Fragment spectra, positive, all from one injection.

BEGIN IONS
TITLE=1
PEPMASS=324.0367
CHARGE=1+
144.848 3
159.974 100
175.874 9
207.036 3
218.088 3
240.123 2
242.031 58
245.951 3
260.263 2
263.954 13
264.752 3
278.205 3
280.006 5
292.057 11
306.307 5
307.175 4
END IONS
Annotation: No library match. Ranked ion formulas (unconfirmed): C14H14NO4S2+ 0.45. Retention 198 s.

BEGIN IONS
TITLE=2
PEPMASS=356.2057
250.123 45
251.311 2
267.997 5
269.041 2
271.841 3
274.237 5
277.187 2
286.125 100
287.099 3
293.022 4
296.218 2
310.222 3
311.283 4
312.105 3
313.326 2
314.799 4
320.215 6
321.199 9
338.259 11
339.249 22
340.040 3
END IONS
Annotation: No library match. Ranked ion formulas (unconfirmed): C22H30NOS+ 0.10. Retention 313 s.

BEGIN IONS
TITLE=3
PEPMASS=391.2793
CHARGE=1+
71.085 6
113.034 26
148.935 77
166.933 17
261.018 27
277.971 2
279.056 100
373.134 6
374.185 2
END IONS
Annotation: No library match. Formula: undetermined. By mass alone: 113.034 C4H5N2O2+, 71.085 C5H11+. Retention 379 s.

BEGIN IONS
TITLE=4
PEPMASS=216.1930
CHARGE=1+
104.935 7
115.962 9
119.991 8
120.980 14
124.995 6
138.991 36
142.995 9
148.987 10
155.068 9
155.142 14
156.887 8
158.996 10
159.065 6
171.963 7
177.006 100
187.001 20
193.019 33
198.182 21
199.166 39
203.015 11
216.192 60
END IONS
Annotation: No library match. Formula: undetermined. Precursor loses NH3 to 199.166, H2O to 198.182. Retention 538 s.

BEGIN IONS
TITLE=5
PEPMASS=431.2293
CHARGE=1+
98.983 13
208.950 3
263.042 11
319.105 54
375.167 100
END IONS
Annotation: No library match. Ranked ion formulas (unconfirmed): C22H31N4O5+ 0.14. Precursor loses C4H8 to 375.167. Retention 794 s.

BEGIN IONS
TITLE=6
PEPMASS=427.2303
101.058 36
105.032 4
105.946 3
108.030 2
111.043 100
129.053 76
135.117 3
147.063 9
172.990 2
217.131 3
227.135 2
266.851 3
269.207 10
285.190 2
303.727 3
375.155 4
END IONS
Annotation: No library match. Formula: undetermined. Retention 810 s.

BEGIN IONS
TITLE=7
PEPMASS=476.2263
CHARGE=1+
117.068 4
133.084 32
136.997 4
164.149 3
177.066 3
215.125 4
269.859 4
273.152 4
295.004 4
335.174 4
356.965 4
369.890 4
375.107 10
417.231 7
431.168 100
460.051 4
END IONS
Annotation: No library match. Formula: undetermined. Precursor loses C2H7N to 431.168. Retention 1008 s.

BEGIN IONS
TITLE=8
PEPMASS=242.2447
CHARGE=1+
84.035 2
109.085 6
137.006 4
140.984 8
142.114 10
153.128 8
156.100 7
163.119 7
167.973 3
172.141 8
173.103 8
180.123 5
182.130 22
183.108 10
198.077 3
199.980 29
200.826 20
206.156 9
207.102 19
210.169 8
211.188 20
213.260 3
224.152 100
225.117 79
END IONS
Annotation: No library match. Formula: undetermined. Retention 1203 s.

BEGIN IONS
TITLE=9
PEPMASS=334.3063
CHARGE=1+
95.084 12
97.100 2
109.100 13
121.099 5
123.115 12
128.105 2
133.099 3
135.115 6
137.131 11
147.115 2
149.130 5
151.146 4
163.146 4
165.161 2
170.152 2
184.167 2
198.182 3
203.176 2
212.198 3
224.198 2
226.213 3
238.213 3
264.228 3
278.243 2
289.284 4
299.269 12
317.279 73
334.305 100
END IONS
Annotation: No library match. Ranked ion formulas (unconfirmed): C17H40N3O3+ 0.27. Precursor loses NH3 to 317.279, H2O + NH3 to 299.269. Retention 1699 s.

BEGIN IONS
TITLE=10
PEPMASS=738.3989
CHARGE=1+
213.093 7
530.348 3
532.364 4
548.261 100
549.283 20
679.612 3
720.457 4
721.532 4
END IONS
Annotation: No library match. Ranked ion formulas (unconfirmed): C45H56NO8+ 0.19. Retention 1755 s.

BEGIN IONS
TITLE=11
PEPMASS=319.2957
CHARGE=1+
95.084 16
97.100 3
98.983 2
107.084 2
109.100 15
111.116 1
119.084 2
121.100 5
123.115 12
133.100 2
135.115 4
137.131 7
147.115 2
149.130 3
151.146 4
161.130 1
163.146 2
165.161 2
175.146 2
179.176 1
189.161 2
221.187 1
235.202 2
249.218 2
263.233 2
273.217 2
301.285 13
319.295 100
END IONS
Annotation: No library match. Formula: undetermined. Precursor loses H2O to 301.285, C4H8 to 263.233. Retention 1947 s.

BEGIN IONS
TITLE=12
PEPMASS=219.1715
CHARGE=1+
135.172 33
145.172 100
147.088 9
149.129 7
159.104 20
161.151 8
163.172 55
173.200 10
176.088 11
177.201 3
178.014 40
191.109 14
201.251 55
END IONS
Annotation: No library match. Formula: undetermined. Precursor loses C2H2O3 to 145.172. Retention 1968 s.

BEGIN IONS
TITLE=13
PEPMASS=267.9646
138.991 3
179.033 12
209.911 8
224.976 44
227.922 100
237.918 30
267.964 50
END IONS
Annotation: Likely inorganic or metal-containing ion. Retention 2031 s.

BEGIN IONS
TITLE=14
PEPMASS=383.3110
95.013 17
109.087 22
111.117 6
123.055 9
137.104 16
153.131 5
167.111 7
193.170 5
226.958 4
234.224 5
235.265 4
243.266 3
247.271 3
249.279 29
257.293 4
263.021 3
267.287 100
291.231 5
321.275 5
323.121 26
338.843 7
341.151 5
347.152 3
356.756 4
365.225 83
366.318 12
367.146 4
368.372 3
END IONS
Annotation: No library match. Formula: undetermined. By mass alone: 123.055 C6H7N2O+, 111.117 C8H15+, 95.013 C5H3O2+. Retention 2053 s.

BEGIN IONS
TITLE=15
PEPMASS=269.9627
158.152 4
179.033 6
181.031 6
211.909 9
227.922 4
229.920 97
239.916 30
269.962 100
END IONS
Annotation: Likely inorganic or metal-containing ion. Retention 2097 s.

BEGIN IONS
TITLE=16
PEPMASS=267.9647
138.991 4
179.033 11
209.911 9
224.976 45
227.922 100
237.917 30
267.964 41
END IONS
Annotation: Likely inorganic or metal-containing ion. Retention 2121 s.

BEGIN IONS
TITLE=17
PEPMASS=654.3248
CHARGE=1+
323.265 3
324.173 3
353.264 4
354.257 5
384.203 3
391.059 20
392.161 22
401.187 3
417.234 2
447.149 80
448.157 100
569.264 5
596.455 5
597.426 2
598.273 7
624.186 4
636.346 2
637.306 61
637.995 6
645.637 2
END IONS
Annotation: Best ion formula, uncertain: C35H43F3N5O4+. Retention 2182 s.
Candidates for C35H39F3N4O4 [M+NH4]+, with the chance of each: CCOC(=O)c1c(C)cc2c(c1C)c(=O)n(-c1ccccc1C(F)(F)F)c(=O)n2CCCN1CCN(CCc2ccccc2)CC1 43%; none of these 57%

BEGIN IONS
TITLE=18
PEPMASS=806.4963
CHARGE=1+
241.104 8 C10H18NaO5+
370.148 58
588.381 100
589.121 4
747.599 4
END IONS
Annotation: Best ion formula, uncertain: C42H74NNaO10P+. Another ion of the same compound would help confirm this. Retention 2856 s.

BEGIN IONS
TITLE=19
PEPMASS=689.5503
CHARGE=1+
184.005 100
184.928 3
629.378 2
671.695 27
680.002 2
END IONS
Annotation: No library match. Ranked ion formulas (unconfirmed): C38H77N2O6S+ 0.14. Retention 2907 s.

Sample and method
Sample origin: Homo sapiens
Acquired on: LTQ Orbitrap Velos
Extract: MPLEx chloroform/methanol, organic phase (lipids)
Treatment: pandemic H1N1 influenza virus (Cal04)
Strain: Calu-3
Material: cultured lung cells, lipid extract
Method: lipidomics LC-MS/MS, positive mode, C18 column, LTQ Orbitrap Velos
Time: 0 h
Title: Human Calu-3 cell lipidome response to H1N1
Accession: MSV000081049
